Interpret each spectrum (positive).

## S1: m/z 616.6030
250.253 <40> [C17H32N+]
262.253 <346> [C18H32N+]
264.273 <8>
280.264 <48> [C18H34NO+]
313.274 <13>
314.276 <30>
315.273 <14>
328.292 <14>
329.296 <9>
341.303 <17>
342.311 <29>
343.312 <22>
581.541 <123>
586.591 <19> [C40H76NO+ (CH2O lost)]
598.593 <69> [C41H76NO+ (H2O lost)]
599.548 <16>
614.644 <8>
616.601 <999> [precursor]
Result: Probably Cer 41:2;O2, C41H79NO3, as [M+H-H2O]+. RT = 8.3 min

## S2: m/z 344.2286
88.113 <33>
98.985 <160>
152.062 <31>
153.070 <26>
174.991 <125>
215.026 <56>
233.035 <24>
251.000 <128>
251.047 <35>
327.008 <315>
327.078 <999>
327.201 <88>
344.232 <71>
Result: Best ion formula, uncertain: C14H34NO8+. This spectrum alone may not be enough to confirm it. Much of the strong signal is not assigned to this ion. RT = 12.8 min

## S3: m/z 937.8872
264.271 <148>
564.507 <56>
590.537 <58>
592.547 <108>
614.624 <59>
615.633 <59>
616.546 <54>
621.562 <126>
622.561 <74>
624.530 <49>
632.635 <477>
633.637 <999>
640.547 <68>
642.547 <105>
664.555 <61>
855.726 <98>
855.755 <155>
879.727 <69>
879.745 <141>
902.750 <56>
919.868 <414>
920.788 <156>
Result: Best ion formula, uncertain: C58H117N2O6+. This ion alone may not settle the call. RT = 10.4 min

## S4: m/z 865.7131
682.644 <62>
724.679 <11>
780.547 <51>
783.566 <11>
805.579 <12>
805.603 <15>
806.637 <136> [C46H90NNaO6P+ (C3H9N lost)]
862.935 <14>
865.709 <999> [precursor]
Result: Probably SM 44:1;O2, C49H99N2O6P, as [M+Na]+. RT = 8.8 min

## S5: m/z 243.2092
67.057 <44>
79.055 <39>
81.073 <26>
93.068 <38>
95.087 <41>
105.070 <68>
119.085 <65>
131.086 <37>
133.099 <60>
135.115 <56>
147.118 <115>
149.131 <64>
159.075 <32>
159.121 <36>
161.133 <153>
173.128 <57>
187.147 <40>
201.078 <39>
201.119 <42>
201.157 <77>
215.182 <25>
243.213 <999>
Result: Best ion formula, uncertain: C18H27+. This scan alone may not settle the call. RT = 10.5 min

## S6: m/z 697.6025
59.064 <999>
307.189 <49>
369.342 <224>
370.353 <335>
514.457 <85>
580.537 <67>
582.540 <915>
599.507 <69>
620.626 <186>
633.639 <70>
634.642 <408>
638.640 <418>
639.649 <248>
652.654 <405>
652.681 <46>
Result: Likely inorganic or metal-containing ion. RT = 8.8 min

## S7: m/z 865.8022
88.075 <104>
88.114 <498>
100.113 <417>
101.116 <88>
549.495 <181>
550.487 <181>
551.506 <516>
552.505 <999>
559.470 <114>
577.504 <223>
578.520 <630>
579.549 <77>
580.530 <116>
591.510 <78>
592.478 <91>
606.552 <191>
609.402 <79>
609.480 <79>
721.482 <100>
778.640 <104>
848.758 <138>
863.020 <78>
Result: Low-mass fragments fit 100.113 C6H14N+, 88.075 C4H10NO+. RT = 10.1 min

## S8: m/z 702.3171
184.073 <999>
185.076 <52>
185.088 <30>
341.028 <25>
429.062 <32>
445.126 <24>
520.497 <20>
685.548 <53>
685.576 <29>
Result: Ranked ion formulas (unconfirmed): C40H46F2N3O4S+, score 0.84. If right, neutral C40H45F2N3O4S, [M+H]+. RT = 5.8 min

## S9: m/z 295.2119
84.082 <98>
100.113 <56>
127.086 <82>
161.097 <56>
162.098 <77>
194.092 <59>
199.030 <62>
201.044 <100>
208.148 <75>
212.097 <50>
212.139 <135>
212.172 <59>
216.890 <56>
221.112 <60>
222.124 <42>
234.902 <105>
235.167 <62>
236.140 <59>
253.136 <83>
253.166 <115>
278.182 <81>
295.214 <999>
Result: Precursor loses C3H6 to 253.166, C3H9N to 236.140. Low-mass fragments fit 100.113 C6H14N+, 84.082 C5H10N+. Possible markers: 84.082 (lysine or pipecolate immonium). RT = 13.4 min

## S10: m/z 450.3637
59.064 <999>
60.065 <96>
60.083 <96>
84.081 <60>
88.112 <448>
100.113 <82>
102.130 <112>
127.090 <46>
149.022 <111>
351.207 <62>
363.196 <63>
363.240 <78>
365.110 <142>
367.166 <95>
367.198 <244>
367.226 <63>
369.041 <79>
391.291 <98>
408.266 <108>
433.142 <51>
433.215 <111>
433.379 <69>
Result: Low-mass fragments fit 100.113 C6H14N+, 88.112 C5H14N+, 84.081 C5H10N+. RT = 12.5 min

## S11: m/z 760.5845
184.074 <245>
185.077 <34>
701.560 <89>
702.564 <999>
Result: Best ion formula, uncertain: C42H83NO8P+. This scan alone may not settle the call. Much of the strong signal is not assigned to this ion. RT = 5.2 min

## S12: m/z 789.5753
86.098 <28>
125.000 <74> [C2H6O4P+]
184.073 <999> [C5H15NO4P+]
185.076 <402>
525.375 <31>
787.098 <106>
Result: Best ion formula, uncertain: C42H82N2O9P+. RT = 7.3 min

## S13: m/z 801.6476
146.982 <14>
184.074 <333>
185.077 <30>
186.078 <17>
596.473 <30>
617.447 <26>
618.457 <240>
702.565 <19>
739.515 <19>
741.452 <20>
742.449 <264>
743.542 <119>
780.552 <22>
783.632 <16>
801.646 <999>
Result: Best ion formula, uncertain: C45H90N2O7P+. This scan alone may not settle the call. RT = 5.4 min

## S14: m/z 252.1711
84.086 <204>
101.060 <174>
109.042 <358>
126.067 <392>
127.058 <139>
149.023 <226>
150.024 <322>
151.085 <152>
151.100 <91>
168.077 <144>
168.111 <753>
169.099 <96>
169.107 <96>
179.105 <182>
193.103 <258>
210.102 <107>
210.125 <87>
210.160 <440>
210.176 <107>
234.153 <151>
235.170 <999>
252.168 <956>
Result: Precursor loses C2H2O to 210.160. Low-mass fragments fit 101.060 C5H9O2+. RT = 9.5 min

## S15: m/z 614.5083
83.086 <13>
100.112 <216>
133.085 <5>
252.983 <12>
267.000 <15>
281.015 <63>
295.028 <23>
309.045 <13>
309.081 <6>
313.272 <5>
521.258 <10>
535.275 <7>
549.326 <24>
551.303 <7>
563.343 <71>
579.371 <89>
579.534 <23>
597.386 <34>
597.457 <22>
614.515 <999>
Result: Low-mass fragments fit 100.112 C6H14N+, 83.086 C6H11+. RT = 12.6 min

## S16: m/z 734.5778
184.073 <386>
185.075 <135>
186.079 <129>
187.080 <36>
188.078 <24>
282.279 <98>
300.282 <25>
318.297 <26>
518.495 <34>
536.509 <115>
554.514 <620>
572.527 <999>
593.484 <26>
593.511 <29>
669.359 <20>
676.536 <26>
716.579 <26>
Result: Precursor loses C6H10O5 to 572.527, C6H12O6 to 554.514. RT = 5.6 min

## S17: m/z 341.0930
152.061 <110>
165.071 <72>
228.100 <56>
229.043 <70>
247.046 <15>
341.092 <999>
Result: Ion C19H18O4P+, likely [M+H]+ of C19H17O4P; structure open. RT = 5.0 min

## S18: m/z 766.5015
125.002 <9>
184.072 <114> [C5H15NO4P+]
530.269 <6>
533.290 <6> [C26H46O9P+]
583.431 <7>
706.405 <5>
710.372 <14>
766.499 <999> [precursor]
Result: Tentatively the lipid PC 34:6;O (C42H72NO9P, [M+H]+). This scan alone may not settle the call. RT = 3.8 min

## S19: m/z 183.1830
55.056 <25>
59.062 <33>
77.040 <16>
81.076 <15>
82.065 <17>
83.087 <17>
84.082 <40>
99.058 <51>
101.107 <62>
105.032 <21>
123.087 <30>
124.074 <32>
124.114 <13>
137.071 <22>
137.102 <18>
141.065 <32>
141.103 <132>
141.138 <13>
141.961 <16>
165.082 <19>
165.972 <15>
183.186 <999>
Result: Low-mass fragments fit 101.107 C5H13N2+. RT = 13.8 min

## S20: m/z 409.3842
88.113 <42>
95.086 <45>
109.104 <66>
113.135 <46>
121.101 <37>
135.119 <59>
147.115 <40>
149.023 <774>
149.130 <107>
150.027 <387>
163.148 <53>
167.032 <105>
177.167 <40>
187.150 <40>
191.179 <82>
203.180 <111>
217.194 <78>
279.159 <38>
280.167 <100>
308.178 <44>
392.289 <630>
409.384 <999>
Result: Low-mass fragments fit 163.148 C12H19+, 95.086 C7H11+, 88.113 C5H14N+. RT = 11.0 min

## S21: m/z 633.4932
236.234 <76>
280.264 <27>
474.466 <433> [C32H60NO+ (C2H10NO5P lost)]
492.479 <999> [C32H62NO2+ (C2H8NO4P lost)]
572.443 <85> [C32H63NO5P+ (C2H7NO lost)]
615.480 <125>
633.495 <972> [precursor]
Result: Tentatively the lipid PE-Cer 32:1;O2 (C34H69N2O6P, [M+H]+). This scan alone may not settle the call. RT = 5.2 min

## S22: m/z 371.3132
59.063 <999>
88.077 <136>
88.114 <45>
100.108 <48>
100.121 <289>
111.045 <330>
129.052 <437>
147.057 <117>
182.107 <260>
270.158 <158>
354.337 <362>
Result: Best ion formula, uncertain: C22H43O4+. This scan alone may not settle the call. RT = 8.3 min

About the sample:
Organism or sample type: Homo sapiens
Treatment: peak exercise
Material: plasma
Method: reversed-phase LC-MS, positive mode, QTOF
Clinical group: healthy control
Dataset: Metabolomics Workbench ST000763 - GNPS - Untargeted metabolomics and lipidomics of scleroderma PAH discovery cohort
